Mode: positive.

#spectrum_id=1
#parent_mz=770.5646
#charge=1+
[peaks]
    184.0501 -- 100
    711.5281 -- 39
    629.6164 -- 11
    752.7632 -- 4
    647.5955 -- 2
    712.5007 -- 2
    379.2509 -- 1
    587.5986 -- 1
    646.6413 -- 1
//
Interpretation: Best ion formula, uncertain: C43H81NO8P+. Elutes at 3191 s.
Peaks:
- 184.0501 C12H8O2+•
- 711.5281 C41H76O7P+ (C2H5NO lost)

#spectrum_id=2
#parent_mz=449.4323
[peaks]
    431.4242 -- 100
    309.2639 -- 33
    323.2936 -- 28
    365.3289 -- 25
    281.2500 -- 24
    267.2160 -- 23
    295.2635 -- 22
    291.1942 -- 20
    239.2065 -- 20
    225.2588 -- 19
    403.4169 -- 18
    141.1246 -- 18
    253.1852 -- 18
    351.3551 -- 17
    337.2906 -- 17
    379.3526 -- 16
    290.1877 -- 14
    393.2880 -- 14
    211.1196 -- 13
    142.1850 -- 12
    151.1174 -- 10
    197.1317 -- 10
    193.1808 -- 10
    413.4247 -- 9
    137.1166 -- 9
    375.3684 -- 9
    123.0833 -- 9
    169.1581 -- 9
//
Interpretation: Tentatively the lipid FA 30:2 (C30H56O2, [M+H]+). Much of the strong signal is not assigned to this ion. Elutes at 3233 s.

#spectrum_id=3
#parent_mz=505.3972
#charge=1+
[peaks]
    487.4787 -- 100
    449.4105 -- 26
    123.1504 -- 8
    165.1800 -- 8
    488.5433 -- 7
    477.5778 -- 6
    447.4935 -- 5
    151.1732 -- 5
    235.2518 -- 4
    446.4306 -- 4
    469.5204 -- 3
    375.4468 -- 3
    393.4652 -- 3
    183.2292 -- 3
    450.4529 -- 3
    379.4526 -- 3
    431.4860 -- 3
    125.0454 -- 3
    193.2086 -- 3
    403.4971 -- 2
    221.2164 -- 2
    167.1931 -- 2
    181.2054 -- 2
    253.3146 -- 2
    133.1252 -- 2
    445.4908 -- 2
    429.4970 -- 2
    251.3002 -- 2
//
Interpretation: Best ion formula, uncertain: C30H53N2O4+. This scan alone may not settle the call. Elutes at 3241 s.

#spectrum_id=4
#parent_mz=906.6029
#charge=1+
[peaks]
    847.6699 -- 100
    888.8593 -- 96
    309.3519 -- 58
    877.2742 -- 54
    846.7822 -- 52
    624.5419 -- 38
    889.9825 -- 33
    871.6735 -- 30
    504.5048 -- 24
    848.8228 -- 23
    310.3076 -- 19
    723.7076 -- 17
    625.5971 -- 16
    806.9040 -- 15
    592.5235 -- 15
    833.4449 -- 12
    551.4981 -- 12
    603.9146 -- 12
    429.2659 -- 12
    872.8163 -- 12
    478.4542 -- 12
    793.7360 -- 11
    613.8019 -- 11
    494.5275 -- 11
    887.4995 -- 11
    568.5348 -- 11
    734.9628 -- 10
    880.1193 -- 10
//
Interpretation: Best ion formula, uncertain: C47H89NO13P+. This scan alone may not settle the call. Much of the strong signal is not assigned to this ion. Elutes at 3239 s.

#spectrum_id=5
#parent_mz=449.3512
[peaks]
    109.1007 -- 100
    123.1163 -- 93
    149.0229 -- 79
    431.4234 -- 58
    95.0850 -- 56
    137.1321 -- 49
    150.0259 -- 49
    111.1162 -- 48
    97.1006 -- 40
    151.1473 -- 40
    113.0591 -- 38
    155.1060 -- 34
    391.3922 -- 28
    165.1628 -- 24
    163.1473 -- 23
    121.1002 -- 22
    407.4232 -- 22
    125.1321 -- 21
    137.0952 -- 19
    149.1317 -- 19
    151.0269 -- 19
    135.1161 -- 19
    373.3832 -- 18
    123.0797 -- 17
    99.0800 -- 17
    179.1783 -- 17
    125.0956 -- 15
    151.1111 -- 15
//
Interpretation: Fragments with one fitting formula: 165.1628 C12H21+, 163.1473 C12H19+, 151.1473 C11H19+, 149.1317 C11H17+, 137.1321 C10H17+, 135.1161 C10H15+, 125.1321 C9H17+, 123.1163 C9H15+, 121.1002 C9H13+, 111.1162 C8H15+, 109.1007 C8H13+, 97.1006 C7H13+, 95.0850 C7H11+. Elutes at 3168 s.

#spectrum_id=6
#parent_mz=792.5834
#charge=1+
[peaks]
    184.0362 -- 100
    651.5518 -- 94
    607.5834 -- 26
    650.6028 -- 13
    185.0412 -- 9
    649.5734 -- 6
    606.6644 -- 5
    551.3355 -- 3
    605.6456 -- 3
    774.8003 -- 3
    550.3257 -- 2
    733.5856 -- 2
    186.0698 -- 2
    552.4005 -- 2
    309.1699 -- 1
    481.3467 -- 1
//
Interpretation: Best ion formula, uncertain: C46H83NO7P+. This scan alone may not settle the call. Elutes at 3242 s.

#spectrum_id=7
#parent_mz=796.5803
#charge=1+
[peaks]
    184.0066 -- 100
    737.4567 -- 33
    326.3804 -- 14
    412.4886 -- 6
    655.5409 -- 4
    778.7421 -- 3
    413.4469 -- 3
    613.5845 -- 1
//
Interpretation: Best ion formula, uncertain: C45H83NO8P+. This scan alone may not settle the call. Elutes at 3225 s.
Peaks:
- 655.5409 C39H76O5P+ (C6H7NO3 lost)

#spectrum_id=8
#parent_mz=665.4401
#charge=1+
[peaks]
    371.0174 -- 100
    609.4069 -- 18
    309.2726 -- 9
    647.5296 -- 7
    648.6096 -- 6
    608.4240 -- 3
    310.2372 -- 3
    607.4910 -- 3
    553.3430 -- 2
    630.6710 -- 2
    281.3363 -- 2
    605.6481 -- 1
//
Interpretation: Best ion formula, uncertain: C39H58FN4O4+. Much of the strong signal is not assigned to this ion. Elutes at 3276 s.

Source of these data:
Sample origin: Homo sapiens
Mass spectrometer: LTQ Orbitrap Velos
Treatment: icMERS-CoV infection
Extract: MPLEx chloroform phase (lipids)
Material: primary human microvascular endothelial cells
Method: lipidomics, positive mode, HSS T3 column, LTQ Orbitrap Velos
Time: 36 h
Data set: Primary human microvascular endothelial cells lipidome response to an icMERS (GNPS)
Keywords: omics, lipidomics, MERS-CoV
Accession: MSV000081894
